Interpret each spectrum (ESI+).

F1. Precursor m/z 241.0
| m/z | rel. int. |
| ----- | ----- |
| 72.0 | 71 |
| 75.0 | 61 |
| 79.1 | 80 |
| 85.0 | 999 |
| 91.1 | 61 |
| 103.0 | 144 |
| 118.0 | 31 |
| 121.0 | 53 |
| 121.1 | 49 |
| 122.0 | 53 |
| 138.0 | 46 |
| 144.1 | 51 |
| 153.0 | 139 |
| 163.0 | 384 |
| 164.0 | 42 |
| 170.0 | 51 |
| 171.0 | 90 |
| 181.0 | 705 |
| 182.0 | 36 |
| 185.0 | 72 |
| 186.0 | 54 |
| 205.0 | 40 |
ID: Likely inorganic or metal-containing ion. Confidence 0.80. RT = 3.5 min

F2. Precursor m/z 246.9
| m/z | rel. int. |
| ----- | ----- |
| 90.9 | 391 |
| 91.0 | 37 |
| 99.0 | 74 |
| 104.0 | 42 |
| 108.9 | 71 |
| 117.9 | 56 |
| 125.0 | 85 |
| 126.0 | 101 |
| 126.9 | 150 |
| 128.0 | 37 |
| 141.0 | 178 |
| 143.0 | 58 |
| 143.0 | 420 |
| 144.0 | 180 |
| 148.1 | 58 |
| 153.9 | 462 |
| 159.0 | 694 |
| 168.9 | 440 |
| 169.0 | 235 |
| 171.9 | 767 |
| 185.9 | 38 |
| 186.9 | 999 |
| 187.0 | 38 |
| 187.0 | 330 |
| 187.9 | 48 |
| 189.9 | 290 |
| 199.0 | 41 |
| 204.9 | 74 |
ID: Likely inorganic or metal-containing ion. This scan alone may not settle the call. Confidence 0.61. RT = 3.7 min

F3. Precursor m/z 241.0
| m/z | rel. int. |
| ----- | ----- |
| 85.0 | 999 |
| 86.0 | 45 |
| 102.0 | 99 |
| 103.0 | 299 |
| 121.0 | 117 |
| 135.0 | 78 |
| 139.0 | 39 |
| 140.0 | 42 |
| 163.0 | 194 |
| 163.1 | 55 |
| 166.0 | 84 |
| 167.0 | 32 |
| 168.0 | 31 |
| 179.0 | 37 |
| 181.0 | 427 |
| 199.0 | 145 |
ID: Likely inorganic or metal-containing ion. Confidence 0.80. RT = 3.7 min

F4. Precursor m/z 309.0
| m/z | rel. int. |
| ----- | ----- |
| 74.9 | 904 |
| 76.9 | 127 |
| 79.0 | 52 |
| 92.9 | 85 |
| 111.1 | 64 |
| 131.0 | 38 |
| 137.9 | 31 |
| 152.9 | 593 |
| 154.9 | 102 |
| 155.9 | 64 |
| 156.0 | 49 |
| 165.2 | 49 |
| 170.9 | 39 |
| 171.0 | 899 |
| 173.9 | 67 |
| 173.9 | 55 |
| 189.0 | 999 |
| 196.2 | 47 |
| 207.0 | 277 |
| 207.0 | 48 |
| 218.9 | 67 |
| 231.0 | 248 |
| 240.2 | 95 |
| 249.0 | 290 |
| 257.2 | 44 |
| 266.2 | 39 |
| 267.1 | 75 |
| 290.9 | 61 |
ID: Likely inorganic or metal-containing ion. Confidence 0.80. RT = 3.7 min

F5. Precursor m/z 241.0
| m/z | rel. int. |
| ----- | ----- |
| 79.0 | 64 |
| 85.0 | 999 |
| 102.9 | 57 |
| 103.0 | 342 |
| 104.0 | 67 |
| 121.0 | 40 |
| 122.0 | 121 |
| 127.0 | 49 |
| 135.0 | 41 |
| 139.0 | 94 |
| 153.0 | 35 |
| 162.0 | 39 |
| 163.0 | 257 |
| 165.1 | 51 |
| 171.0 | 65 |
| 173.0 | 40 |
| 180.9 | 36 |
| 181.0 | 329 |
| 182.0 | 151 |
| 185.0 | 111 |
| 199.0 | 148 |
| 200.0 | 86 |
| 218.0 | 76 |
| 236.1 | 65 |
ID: Likely inorganic or metal-containing ion. Confidence 0.80. RT = 3.8 min

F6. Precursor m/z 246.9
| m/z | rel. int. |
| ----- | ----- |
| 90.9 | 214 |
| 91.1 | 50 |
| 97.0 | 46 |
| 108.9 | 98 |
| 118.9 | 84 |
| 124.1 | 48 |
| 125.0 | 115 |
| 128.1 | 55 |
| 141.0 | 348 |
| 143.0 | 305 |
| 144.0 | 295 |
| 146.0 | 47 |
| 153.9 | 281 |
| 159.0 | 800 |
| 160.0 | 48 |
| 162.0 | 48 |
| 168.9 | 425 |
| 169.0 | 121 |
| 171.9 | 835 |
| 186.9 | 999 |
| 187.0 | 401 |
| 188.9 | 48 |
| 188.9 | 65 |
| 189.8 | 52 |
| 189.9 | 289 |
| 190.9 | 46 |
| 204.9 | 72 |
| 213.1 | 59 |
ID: Likely inorganic or metal-containing ion. This scan alone may not settle the call. Confidence 0.67. RT = 3.8 min

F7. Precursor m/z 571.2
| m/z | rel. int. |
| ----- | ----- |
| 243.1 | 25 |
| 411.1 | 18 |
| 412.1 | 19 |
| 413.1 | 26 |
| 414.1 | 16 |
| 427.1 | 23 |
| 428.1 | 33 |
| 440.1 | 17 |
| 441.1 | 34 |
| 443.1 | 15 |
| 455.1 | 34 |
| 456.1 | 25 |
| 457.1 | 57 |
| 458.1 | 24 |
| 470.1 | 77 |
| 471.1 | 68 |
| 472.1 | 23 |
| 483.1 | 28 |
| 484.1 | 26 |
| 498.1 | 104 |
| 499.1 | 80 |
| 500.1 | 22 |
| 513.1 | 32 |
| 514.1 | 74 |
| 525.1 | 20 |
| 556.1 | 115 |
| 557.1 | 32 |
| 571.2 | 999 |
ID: Ion formula probably C32H27O10+. This scan alone may not settle the call. Confidence 0.56. RT = 3.8 min

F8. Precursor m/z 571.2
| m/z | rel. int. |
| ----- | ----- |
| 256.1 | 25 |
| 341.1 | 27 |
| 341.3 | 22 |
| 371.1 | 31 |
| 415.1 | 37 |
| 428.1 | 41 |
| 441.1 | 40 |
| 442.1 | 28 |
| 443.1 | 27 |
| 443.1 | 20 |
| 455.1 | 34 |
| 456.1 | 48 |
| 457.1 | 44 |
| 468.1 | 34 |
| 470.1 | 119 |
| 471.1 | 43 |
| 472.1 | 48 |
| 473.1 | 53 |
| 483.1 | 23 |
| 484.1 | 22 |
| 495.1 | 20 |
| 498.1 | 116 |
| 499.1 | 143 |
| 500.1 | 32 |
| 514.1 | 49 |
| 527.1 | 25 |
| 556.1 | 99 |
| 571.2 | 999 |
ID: Ion formula probably C32H27O10+. This scan alone may not settle the call. Confidence 0.80. RT = 3.8 min

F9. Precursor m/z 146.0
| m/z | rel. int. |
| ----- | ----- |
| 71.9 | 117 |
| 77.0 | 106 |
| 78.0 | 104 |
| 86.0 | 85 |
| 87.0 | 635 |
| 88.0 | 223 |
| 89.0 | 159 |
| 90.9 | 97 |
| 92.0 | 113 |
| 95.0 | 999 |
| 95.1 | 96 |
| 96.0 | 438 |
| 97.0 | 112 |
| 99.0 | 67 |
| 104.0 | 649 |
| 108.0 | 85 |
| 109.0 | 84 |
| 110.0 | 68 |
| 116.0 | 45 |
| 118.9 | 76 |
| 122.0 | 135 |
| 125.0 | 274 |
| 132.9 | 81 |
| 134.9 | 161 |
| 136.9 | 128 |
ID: Likely inorganic or metal-containing ion. This scan alone may not settle the call. Confidence 0.67. RT = 3.9 min

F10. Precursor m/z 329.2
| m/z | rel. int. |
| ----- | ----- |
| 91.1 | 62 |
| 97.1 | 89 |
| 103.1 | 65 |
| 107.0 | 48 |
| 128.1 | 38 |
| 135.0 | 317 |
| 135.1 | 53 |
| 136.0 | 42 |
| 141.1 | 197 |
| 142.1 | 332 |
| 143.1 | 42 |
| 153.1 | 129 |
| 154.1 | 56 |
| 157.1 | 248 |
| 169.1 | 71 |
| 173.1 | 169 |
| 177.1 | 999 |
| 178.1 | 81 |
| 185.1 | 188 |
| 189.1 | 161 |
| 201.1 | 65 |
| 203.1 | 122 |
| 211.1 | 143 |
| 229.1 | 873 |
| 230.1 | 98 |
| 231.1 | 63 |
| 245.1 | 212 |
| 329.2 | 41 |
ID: C20H25O4+; most likely C20H24O4 as [M+H]+. No structure assigned. Confidence 0.81. RT = 4.0 min

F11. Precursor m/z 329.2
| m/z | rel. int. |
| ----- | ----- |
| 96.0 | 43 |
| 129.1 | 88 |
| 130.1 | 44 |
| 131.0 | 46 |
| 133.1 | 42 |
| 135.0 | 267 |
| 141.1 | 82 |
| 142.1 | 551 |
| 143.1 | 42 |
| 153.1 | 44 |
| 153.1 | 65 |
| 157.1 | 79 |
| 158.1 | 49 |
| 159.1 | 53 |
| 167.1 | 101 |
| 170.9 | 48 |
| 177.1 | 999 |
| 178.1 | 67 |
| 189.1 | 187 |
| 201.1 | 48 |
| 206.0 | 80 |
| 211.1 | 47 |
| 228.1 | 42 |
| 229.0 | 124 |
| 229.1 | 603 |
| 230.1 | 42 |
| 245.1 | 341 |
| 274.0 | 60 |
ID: Ion formula probably C20H25O4+. Confidence 0.62. RT = 4.0 min

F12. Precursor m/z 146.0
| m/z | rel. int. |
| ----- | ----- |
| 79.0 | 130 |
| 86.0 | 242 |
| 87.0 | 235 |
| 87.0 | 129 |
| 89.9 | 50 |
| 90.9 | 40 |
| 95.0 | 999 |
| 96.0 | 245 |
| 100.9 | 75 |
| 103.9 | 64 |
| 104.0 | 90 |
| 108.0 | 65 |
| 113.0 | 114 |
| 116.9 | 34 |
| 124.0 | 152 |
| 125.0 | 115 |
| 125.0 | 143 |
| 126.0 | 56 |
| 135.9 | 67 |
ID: Likely inorganic or metal-containing ion. This scan alone may not settle the call. Confidence 0.63. RT = 4.1 min

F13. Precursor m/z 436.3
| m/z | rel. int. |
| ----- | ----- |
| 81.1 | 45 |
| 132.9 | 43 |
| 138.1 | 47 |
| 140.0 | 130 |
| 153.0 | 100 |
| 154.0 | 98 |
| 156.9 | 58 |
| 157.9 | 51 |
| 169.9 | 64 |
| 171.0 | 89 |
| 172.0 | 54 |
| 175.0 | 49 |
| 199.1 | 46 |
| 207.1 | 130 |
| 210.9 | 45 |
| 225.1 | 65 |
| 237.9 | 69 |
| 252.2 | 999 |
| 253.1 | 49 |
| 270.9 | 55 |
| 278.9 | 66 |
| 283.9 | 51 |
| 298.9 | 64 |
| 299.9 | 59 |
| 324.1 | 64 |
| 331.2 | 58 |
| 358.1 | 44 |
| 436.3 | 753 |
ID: C23H43NNaO5+; most likely C23H43NO5 as [M+Na]+. No structure assigned. Another ion of the same compound would help confirm this. Confidence 0.86. RT = 4.9 min

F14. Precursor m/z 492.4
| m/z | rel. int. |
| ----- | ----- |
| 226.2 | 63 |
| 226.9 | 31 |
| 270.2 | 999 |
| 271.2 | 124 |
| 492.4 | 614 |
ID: C28H55NNaO4+; most likely C28H55NO4 as [M+Na]+. No structure assigned. Likely class: Fatty Acyls. Another ion of the same compound would help confirm this. Confidence 0.89. RT = 5.4 min

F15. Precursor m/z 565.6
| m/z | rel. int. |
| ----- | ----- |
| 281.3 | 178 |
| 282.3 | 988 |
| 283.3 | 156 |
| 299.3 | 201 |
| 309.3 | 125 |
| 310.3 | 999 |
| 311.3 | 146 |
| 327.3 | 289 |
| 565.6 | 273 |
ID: Tentatively N-[2-(hexadecanoylamino)ethyl]octadecanamide, CCCCCCCCCCCCCCCCCC(=O)NCCNC(=O)CCCCCCCCCCCCCCC or a related isomer (C36H72N2O2, [M+H]+). This scan alone may not settle the call. Confidence 0.69. RT = 5.6 min.
Ranked candidates for C36H72N2O2 [M+H]+: N-[2-(hexadecanoylamino)ethyl]octadecanamide, CCCCCCCCCCCCCCCCCC(=O)NCCNC(=O)CCCCCCCCCCCCCCC (0.69); none of these (0.31)

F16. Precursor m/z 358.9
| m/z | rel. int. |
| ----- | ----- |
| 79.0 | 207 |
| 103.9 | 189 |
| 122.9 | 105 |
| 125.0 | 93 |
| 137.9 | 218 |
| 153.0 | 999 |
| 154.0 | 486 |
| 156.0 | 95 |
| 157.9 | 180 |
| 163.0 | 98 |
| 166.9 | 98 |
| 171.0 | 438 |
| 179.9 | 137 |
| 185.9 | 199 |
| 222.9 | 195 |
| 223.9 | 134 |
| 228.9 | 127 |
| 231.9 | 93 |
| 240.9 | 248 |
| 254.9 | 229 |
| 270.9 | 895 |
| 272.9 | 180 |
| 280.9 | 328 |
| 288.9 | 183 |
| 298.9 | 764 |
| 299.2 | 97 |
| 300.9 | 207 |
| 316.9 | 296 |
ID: Likely inorganic or metal-containing ion. This scan alone may not settle the call. Confidence 0.72. RT = 5.8 min

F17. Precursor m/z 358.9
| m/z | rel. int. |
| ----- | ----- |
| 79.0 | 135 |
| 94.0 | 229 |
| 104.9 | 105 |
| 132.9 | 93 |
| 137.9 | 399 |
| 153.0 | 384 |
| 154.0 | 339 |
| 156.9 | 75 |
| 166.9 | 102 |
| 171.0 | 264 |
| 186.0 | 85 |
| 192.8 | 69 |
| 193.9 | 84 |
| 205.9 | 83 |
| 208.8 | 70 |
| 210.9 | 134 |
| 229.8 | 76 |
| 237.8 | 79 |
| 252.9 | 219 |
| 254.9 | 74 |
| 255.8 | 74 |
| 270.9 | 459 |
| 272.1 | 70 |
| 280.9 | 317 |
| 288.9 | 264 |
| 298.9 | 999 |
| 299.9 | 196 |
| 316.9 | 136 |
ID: Likely inorganic or metal-containing ion. This scan alone may not settle the call. Confidence 0.70. RT = 5.9 min

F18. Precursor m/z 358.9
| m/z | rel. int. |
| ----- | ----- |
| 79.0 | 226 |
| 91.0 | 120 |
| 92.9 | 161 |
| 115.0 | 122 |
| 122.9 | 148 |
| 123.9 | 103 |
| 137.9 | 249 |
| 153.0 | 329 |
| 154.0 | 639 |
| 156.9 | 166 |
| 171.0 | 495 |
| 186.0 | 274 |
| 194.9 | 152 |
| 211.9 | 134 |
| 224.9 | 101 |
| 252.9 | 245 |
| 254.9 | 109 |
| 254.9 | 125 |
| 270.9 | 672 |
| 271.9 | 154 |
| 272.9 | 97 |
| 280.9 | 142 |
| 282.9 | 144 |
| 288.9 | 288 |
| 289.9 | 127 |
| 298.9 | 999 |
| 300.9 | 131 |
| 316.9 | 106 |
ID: Likely inorganic or metal-containing ion. This scan alone may not settle the call. Confidence 0.71. RT = 6.0 min

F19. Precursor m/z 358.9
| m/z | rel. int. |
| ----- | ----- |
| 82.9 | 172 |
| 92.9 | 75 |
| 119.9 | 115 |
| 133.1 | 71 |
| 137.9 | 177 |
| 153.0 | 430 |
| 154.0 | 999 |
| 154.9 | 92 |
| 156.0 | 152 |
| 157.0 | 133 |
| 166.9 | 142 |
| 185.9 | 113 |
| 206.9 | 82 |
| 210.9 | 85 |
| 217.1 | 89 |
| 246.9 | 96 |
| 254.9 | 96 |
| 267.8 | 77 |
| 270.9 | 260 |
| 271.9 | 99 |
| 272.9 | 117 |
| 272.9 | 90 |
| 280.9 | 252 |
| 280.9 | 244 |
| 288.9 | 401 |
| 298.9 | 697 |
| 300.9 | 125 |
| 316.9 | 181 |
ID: Likely inorganic or metal-containing ion. This scan alone may not settle the call. Confidence 0.55. RT = 6.2 min

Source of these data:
Mass spectrometer: Maxis II HD Bruker q-TOF
Sample: run type: standard
Project: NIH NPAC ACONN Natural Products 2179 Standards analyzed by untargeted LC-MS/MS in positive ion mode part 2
